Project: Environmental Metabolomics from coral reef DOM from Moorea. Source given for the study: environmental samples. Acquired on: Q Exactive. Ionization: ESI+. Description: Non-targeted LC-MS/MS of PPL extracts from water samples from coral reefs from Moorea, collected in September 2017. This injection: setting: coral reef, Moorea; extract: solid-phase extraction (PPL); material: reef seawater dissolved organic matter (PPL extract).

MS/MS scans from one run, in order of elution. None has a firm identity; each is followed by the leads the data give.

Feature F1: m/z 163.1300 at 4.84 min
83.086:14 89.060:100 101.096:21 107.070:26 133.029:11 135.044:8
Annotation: Small ions: 89.060 C4H9O2+.

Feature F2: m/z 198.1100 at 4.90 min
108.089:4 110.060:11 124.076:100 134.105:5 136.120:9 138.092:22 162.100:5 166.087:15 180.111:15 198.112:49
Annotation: Small ions: 124.076 C7H10NO+.

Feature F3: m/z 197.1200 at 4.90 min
93.070:10[C7H9+] 105.070:7[C8H9+ loss of C3H8O3] 107.086:36[C8H11+ loss of C3H6O3] 133.101:35[C10H13+ loss of CH2O2 + H2O] 135.117:53[C10H15+ loss of CH2O3] 137.060:8[C8H9O2+ loss of C3H8O] 151.112:6[C10H15O+ loss of CH2O2] 161.096:30[C11H13O+ loss of 2 H2O] 179.107:100[C11H15O2+ loss of H2O] 197.117:91[precursor]
Annotation: Likely formula C11H16O3 ([M+H]+, ion C11H17O3+).
Possible structures for C11H16O3 [M+H]+ (probability): Loliolide, CC1(C)CC(O)CC2(C)OC(=O)C=C12, p=0.29; none of these, p=0.71

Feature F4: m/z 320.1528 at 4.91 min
107.086:100[C8H11+] 111.044:29[C6H7O2+] 136.043:57[C4H10NO2S+] 171.102:41[C9H15O3+] 185.063:57[C9H13O2S+] 185.117:30[C10H17O3+] 217.090:57[C10H17O3S+] 302.141:22 303.144:21 320.153:61[precursor]
Annotation: Likely formula C14H25NO5S ([M+H]+, ion C14H26NO5S+). Class: Carboxylic acids and derivatives.

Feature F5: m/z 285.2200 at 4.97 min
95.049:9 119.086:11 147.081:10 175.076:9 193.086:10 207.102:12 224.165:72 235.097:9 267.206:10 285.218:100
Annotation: Small ions: 119.086 C9H11+, 95.049 C6H7O+.

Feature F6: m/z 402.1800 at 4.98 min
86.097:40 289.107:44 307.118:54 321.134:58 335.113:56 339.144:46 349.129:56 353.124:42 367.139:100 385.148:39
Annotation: Likely calcium adduct ion: CaC17H32NO7+.

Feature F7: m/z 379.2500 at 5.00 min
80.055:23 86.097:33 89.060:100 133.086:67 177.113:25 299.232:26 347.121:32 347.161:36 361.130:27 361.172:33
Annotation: Small ions: 133.086 C6H13O3+, 89.060 C4H9O2+, 86.097 C5H12N+.

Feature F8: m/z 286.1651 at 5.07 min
126.092:8 138.091:12 144.081:34 147.081:17[C10H11O+] 165.091:33[C10H13O2+] 166.086:14[C9H12NO2+] 173.108:100 193.086:8[C11H13O3+ loss of C3H11NO2] 198.113:13[C10H16NO3+ loss of C4H8O2] 211.097:14[C11H15O4+ loss of C3H9NO]
Annotation: Ion formula C14H24NO5+; adduct and structure open. A better scan would help confirm this.

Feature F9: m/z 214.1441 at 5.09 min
88.039:16[C3H6NO2+] 99.081:30[C6H11O+] 116.071:98[C5H10NO2+ loss of C6H10O] 141.001:30 147.044:17 154.085:11[C8H12NO2+ loss of C3H8O] 154.123:21[C9H16NO+ loss of C2H4O2] 158.028:16 158.118:9[C8H16NO2+ loss of C3H4O] 214.144:100[precursor]
Annotation: Likely formula C11H19NO3 ([M+H]+, ion C11H20NO3+). Class: Carboxylic acids and derivatives.
Possible structures for C11H19NO3 [M+H]+ (probability): 1-hexanoylpyrrolidine-2-carboxylic acid, CCCCCC(=O)N1CCCC1C(=O)O, p=0.11; none of these, p=0.89

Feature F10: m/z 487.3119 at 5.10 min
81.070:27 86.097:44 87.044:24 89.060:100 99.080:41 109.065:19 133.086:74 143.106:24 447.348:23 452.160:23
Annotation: Small ions: 143.106 C8H15O2+, 133.086 C6H13O3+, 109.065 C7H9O+, 99.080 C6H11O+, 89.060 C4H9O2+, 87.044 C4H7O2+, 86.097 C5H12N+, 81.070 C6H9+.

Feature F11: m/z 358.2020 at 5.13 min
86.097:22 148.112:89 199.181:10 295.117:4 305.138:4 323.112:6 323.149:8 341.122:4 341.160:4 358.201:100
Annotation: Formula candidates: C21H28NO4+ 0.41. Small ions: 148.112 C10H14N+, 86.097 C5H12N+.

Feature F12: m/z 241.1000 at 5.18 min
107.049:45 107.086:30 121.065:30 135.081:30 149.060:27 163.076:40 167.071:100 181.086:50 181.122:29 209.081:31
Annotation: Small ions: 135.081 C9H11O+, 121.065 C8H9O+, 107.086 C8H11+, 107.049 C7H7O+.

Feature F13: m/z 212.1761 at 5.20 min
152.144:38[C10H18N+ loss of CH4N2O] 170.154:100[C10H20NO+ loss of CH2N2] 180.102:6 212.176:78[precursor]
Annotation: Likely formula C11H21N3O ([M+H]+, ion C11H22N3O+).

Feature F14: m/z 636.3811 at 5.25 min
86.097:5 87.044:7[C4H7O2+] 89.060:38[C4H9O2+ (piece *CCOCCO)] 117.055:100[C5H9O3+] 133.086:24[C6H13O3+ (piece *CCOCCOCCO)] 161.081:10[C7H13O4+] 177.112:8[C8H17O4+ (piece *CCOCCOCCOCCO)]
Annotation: Likely COC(=O)COCCOCCOCCOCCOCCOCCOCCOCCOCCOCCOCCOCCO (C27H54O15, [M+NH4]+). Class: Carboxylic acids and derivatives.
Possible structures for C27H54O15 [M+NH4]+ (probability): COC(=O)COCCOCCOCCOCCOCCOCCOCCOCCOCCOCCOCCOCCO, p=0.73; O=C(O)CCOCCOCCOCCOCCOCCOCCOCCOCCOCCOCCOCCOCCO, p=0.06; none of these, p=0.21

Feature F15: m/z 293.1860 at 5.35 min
86.097:85[C5H12N+] 105.070:15[C8H9+] 120.081:65[C8H10N+] 122.097:13[C8H12N+] 130.050:8[C5H8NO3+] 140.035:4[C6H6NO3+] 163.076:5[C10H11O2+] 172.061:21 180.102:100[C10H14NO2+] 293.186:7[precursor]
Annotation: [M+H]+ of C16H24N2O3; a weak lead is COC(=O)C(Cc1ccccc1)NC(=O)C(N)CC(C)C or something close to it.
Possible structures for C16H24N2O3 [M+H]+ (probability): COC(=O)C(Cc1ccccc1)NC(=O)C(N)CC(C)C, p=0.27; none of these, p=0.73
